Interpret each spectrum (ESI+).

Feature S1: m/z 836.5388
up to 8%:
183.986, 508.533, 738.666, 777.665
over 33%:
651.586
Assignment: [M+H]+ of PS 40:6, C46H78NO10P. This scan alone may not settle the call. Estimated probability 0.92. Retention time: 59.7 min.

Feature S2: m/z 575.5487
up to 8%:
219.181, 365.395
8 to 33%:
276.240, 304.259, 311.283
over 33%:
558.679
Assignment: The ion is C37H71N2O2+. This scan alone may not settle the call. Retention time: 59.8 min.

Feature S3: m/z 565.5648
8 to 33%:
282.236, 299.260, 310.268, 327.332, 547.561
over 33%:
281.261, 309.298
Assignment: The ion is C36H73N2O2+. This scan alone may not settle the call. Retention time: 59.9 min.

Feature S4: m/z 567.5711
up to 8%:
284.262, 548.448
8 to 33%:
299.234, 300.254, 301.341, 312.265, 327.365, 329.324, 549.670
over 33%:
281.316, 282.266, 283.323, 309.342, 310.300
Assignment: Best ion formula, uncertain: C36H73N2O2+. The selected precursor is its M+2 isotope peak. Retention time: 60.0 min.

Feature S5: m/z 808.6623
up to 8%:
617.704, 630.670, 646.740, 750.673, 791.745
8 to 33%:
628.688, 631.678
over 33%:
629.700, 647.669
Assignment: The ion is C48H90NO8+. This scan alone may not settle the call. Retention time: 60.0 min.

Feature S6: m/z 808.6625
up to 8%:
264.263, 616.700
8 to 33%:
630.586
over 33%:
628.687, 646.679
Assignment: The ion is C48H90NO8+. This scan alone may not settle the call. Estimated probability 0.98. Retention time: 60.3 min.

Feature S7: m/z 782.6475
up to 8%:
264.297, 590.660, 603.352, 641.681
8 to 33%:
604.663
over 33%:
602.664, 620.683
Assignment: The ion is C46H88NO8+. This scan alone may not settle the call. Retention time: 60.4 min.

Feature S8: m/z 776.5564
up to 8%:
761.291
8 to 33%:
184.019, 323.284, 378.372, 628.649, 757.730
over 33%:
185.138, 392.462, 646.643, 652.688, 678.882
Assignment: Best ion formula, uncertain: C45H79NO7P+. Retention time: 60.5 min.

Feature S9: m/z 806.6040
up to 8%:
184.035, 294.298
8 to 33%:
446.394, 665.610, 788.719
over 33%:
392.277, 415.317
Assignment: Best ion formula, uncertain: C47H85NO7P+. This scan alone may not settle the call. Retention time: 60.5 min.

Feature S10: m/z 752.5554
up to 8%:
117.070 [C9H9+], 123.117 [C9H15+], 147.117 [C11H15+], 184.073, 269.226 [C20H29+], 445.267 [C21H43NaO6P+]
8 to 33%:
91.054 [C7H7+], 93.070 [C7H9+], 95.085 [C7H11+], 97.065 [C6H9O+], 97.101 [C7H13+], 105.070 [C8H9+], 107.085 [C8H11+], 109.101 [C8H13+], 119.085 [C9H11+], 121.101 [C9H13+], 129.054 [C6H9O3+], 131.085 [C10H11+], 133.101 [C10H13+], 135.117 [C10H15+], 145.997 [C2H6NNaO3P+], 149.132 [C11H17+], 203.179 [C15H23+], 294.315 [C20H40N+], 364.260, 392.292, 441.237 [C21H39NaO6P+], 589.555 [C39H73O3+ (C2H7NNaO4P lost)], 611.535 [C39H72NaO3+ (C2H8NO4P lost)], 752.554 [C41H80NNaO7P+ (precursor)]
over 33%:
120.966, 164.008 [C2H8NNaO4P+], 307.299 [C21H39O+], 361.273 [C23H37O3+], 389.304 [C25H41O3+], 709.513 [C39H75NaO7P+ (C2H5N lost)]
Assignment: Best ion formula, uncertain: C41H80NNaO7P+. Another ion of the same compound would help confirm this. Estimated probability 0.71. Retention time: 60.5 min.

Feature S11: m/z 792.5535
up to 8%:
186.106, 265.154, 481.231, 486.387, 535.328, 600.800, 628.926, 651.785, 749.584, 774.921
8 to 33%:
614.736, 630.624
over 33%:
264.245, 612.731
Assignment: Best ion formula, uncertain: C45H79NO8P+. This scan alone may not settle the call. Much of the strong signal is not assigned to this ion. Retention time: 60.6 min.

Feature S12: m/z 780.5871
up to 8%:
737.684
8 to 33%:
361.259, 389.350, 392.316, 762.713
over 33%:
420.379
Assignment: Best ion formula, uncertain: C45H83NO7P+. Retention time: 60.6 min.

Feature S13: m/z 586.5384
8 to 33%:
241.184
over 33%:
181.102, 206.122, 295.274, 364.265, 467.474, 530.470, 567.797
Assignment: Likely formula C35H68O5 ([M+NH4]+, ion C35H72NO5+). Retention time: 60.6 min.

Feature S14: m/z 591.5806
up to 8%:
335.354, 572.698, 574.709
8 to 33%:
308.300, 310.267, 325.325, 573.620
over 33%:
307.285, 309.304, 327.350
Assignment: The ion is C38H75N2O2+. This scan alone may not settle the call. Retention time: 60.6 min.

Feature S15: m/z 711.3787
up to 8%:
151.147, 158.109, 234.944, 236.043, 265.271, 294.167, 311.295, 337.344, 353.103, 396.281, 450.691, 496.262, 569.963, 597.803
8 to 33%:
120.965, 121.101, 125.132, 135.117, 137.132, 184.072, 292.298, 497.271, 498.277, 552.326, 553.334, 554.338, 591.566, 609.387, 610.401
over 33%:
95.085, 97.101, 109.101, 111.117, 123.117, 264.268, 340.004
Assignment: Small ions: 137.132 C10H17+, 135.117 C10H15+, 125.132 C9H17+, 123.117 C9H15+, 121.101 C9H13+, 111.117 C8H15+, 109.101 C8H13+, 97.101 C7H13+, 95.085 C7H11+. No formula scored well. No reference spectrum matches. Retention time: 60.6 min.

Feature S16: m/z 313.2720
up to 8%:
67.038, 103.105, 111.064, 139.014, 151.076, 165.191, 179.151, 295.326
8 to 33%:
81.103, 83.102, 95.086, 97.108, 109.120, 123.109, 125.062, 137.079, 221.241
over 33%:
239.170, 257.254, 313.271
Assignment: Small ions: 95.086 C7H11+. No formula scored well. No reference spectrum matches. Retention time: 60.7 min.

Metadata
Species: Mus musculus
MS platform: LTQ Orbitrap Velos
Material: brain cortex
Strain: C57BL/6J
Method: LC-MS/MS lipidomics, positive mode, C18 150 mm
Extract: MPLEx chloroform/methanol, lipid phase
Treatment: mock (PBS)
Time: 2 days
Study: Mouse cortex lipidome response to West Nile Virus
Keywords: omics, lipidomics, WNV
